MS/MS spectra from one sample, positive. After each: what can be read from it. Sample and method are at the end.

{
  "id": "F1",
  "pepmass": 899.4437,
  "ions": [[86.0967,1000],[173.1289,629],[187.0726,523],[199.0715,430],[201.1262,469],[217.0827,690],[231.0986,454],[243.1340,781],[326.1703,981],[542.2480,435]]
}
Fragments with one fitting formula: 86.0967 C5H12N+. Often a marker: 86.0967 (leucine or isoleucine immonium); isomers are possible. No formula scored well. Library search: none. Observed at 191 s.

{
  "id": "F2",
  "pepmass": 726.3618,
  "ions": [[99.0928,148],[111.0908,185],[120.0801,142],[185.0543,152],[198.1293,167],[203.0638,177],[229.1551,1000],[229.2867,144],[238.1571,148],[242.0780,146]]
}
Fragments with one fitting formula: 99.0928 C5H11N2+. No formula scored well. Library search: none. Observed at 237 s.

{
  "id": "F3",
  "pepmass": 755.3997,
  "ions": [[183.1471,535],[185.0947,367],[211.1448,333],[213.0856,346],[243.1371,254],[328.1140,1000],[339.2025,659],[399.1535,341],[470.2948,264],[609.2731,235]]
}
No formula scored well. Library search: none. Observed at 244 s.

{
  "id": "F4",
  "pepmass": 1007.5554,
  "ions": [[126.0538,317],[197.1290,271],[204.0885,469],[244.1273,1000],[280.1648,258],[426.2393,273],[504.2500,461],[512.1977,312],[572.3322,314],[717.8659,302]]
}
No formula scored well. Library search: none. Observed at 257 s.

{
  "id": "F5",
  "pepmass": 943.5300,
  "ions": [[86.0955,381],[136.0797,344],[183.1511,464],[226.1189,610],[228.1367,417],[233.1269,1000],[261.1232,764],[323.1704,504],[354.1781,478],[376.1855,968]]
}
Fragments with one fitting formula: 86.0955 C5H12N+. Often a marker: 86.0955 (leucine or isoleucine immonium); isomers are possible. No formula scored well. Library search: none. Observed at 262 s.

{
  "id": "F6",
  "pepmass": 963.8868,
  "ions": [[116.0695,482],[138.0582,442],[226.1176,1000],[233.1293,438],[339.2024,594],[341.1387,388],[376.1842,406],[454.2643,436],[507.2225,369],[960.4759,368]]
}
Fragments with one fitting formula: 116.0695 C5H10NO2+. No formula scored well. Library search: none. Observed at 264 s.

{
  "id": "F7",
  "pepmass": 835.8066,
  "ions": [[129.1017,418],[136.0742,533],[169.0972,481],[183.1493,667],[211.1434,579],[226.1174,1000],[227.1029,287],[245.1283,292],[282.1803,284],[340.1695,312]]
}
No formula scored well. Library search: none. Observed at 278 s.

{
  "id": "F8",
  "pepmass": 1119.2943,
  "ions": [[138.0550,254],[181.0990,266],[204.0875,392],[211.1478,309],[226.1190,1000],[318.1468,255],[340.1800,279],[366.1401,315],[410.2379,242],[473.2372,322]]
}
No formula scored well. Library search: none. Observed at 278 s.

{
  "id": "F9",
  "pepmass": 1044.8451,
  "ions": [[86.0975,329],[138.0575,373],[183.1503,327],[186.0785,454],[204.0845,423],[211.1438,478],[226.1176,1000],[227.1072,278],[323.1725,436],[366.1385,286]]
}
Fragments with one fitting formula: 86.0975 C5H12N+. Often a marker: 86.0975 (leucine or isoleucine immonium); isomers are possible. No formula scored well. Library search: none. Observed at 286 s.

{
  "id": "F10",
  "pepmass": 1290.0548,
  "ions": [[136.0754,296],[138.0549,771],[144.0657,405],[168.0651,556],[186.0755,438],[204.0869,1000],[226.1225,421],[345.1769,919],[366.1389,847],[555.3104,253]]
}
No formula scored well. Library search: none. Observed at 287 s.

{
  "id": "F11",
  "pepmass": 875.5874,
  "ions": [[155.0112,59,"C3H8O5P+"],[266.2846,428,"C18H36N+"],[267.2879,82],[284.2964,247,"C18H38NO+"],[364.2604,61,"C18H39NO4P+"],[365.2733,67],[420.2859,286],[421.2950,57],[438.2962,1000],[439.2986,176]]
}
Best ion formula, uncertain: C42H89N2O12P2+. Another ion of the same compound would help confirm this. Observed at 400 s.

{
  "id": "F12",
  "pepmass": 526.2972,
  "ions": [[155.0107,202,"C3H8O5P+"],[167.9800,112],[173.0199,132,"C3H10O6P+"],[184.0750,81],[341.3044,1000,"C21H41O3+"],[342.3073,252],[354.3013,117,"C21H40NO3+"],[355.3016,60,"C25H39O+"],[465.2341,214],[466.2372,105]]
}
Best ion formula, uncertain: C27H45NO7P+. This spectrum alone may not be enough to confirm it. Observed at 426 s.

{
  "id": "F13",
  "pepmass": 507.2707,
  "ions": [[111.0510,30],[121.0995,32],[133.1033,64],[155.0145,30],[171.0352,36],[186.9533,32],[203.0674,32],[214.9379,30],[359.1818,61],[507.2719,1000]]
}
Best ion formula, uncertain: C29H40NaO6+. Another ion of the same compound would help confirm this. Observed at 458 s.

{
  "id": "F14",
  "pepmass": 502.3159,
  "ions": [[85.0290,141,"C4H5O2+"],[111.0819,114,"C7H11O+"],[127.0747,109,"C7H11O2+"],[133.1013,1000,"C10H13+"],[147.0857,190],[149.0959,587,"C10H13O+"],[150.0975,154],[153.0919,135,"C9H13O2+"],[154.0953,106],[171.1010,176,"C9H15O3+"]]
}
[M+NH4]+ of C29H40O6; a weak lead is CCCc1ccc(C2OC(C(O)CO)C3OC(c4ccc(CCC)cc4)OC(CCC)C3O2)cc1 or something close to it. Observed at 459 s.
Candidates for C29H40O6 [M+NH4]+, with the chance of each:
CCCc1ccc(C2OC(C(O)CO)C3OC(c4ccc(CCC)cc4)OC(CCC)C3O2)cc1 47%
not listed 53%

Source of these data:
Organism or sample type: Homo sapiens
MS platform: maXis
Study design: Untargeted LC-MS metabolomics of human breast milk samples to detect maternal drugs and dietary compounds in milk. The runs are milk samples from mothers plus blanks; there is no experimental group design.
Material: breast milk
Method: RPLC positive mode, maXis impact HD
Project: human breast milk metabolomics (positive mode)
